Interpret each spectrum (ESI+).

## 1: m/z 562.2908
229.155=100 "C11H21N2O3+"|360.196=15|104.053=12 "C4H10NS+"|562.291=7 "C24H44N5O8S+ (precursor)"|185.092=7 "C8H13N2O3+"|316.133=6 "C13H22N3O4S+"|130.086=6 "C6H12NO2+"|203.103=5 "C8H15N2O4+"|229.100=3|349.694=3|238.096=3|88.126=3|74.060=3
Annotation: C24H44N5O8S+; most likely C24H43N5O8S as [M+H]+. No structure assigned. Retention 1029 s.

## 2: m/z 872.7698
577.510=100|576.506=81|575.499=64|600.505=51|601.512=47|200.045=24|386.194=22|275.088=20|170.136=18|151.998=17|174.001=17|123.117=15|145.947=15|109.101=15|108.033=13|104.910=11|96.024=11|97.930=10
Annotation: Composition C55H102NO6+; not identified further. Retention 1025 s.

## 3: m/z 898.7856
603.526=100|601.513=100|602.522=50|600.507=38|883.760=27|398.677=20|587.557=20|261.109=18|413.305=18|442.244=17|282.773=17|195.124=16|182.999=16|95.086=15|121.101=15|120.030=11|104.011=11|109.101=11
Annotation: Composition C57H104NO6+; not identified further. Retention 1027 s.

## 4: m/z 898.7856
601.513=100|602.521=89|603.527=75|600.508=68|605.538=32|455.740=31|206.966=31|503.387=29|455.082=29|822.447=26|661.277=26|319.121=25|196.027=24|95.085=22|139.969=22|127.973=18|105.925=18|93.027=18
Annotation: Composition C57H104NO6+; not identified further. Retention 1023 s.

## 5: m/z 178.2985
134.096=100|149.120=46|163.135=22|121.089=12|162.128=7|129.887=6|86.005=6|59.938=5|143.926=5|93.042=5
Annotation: No confident formula. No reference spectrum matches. Retention 1026 s.

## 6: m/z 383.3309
383.331=100 "C27H43O+ (precursor)"|81.070=14 "C6H9+"|143.009=5|95.085=4 "C7H11+"
Annotation: C27H43O+; most likely C27H42O as [M+H]+. No structure assigned. Likely class: Steroids and steroid derivatives. Retention 1025 s.
Structure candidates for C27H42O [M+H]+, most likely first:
- 3,5-cholestadien-7-one, CC(C)CCCC(C)C1CCC2C3C(=O)C=C4C=CCCC4(C)C3CCC12C 43%
- CC(C)CCCC(C)C1CCC2C3C(C=O)=C4C=CCCC4(C)C3CCC12C 13%
- CC(C)CCCC(C)C1CCC2C3CC=C4C(=O)C=CCC4(C)C3CCC12C 5%
- other 39%

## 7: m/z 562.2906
229.155=100 "C11H21N2O3+"|360.195=19 "C16H30N3O4S+"|104.053=14 "C4H10NS+"|316.131=6|185.092=5 "C8H13N2O3+"|141.065=4 "C6H9N2O2+"|191.099=4|130.086=4|400.195=4|484.785=4|363.037=4|106.864=4|83.103=3
Annotation: C24H44N5O8S+; most likely C24H43N5O8S as [M+H]+. No structure assigned. A better scan would help confirm this. Retention 1025 s.

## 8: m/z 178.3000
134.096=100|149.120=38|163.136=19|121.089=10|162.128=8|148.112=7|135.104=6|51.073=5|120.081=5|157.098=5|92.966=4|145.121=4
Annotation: No confident formula. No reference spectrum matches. Retention 1024 s.

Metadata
Acquired on: Orbitrap Fusion Lumos
Preparation in this study: Culture extracted with methanol-water (4:1); reverse-phase C18 LC-MS, positive electrospray, Orbitrap Fusion Lumos.
Sample metadata: extract: methanol-water (4:1); method: C18 reverse phase, positive ESI, Orbitrap Fusion Lumos; run type: medium control; material: culture; treatment: cholic acid and deoxycholic acid without GR-7
Title: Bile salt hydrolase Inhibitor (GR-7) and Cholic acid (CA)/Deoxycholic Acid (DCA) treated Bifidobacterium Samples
